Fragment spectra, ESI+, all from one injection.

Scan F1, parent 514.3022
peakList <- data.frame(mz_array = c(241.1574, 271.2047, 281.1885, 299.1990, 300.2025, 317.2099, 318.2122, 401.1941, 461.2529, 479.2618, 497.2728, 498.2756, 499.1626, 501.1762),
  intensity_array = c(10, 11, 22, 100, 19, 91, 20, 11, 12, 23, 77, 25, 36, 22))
C26H44NO9+; most likely C26H40O9 as [M+NH4]+. No structure assigned. Estimated probability 0.99. Retention 22 s.
Peaks: 241.1574 C17H21O+ | 271.2047 C19H27O+ | 281.1885 C20H25O+ | 317.2099 C20H29O3+ | 401.1941 C23H29O6+ | 461.2529 C26H37O7+ | 479.2618 C26H39O8+ | 497.2728 C26H41O9+

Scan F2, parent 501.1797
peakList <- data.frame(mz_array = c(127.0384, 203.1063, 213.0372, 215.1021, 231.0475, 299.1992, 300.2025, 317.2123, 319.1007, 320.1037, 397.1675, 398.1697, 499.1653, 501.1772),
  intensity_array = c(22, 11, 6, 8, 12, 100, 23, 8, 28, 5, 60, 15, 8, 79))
Ranked ion formulas (unconfirmed): C23H35O8P2+ (score 0.25, explains 97%). Retention 22 s.

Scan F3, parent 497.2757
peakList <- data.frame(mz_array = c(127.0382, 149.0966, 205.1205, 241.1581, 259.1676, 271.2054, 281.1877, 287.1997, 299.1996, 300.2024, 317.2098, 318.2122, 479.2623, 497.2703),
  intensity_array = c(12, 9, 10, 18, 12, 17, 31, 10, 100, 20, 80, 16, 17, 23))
Ion formula probably C26H41O9+. Estimated probability 0.85. Retention 22 s.
Peaks: 127.0382 C6H7O3+ | 149.0966 C10H13O+ | 205.1205 C13H17O2+ | 241.1581 C17H21O+ | 259.1676 C17H23O2+ | 271.2054 C19H27O+ | 287.1997 C19H27O2+ | 299.1996 C20H27O2+ | 317.2098 C20H29O3+ | 479.2623 C26H39O8+ | 497.2703 precursor

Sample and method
Organism or sample type: Euphorbia peplus
Instrument: Maxis II q-TOF
Preparation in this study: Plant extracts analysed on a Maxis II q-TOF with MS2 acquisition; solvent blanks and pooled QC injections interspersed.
Dataset: Various plant parts
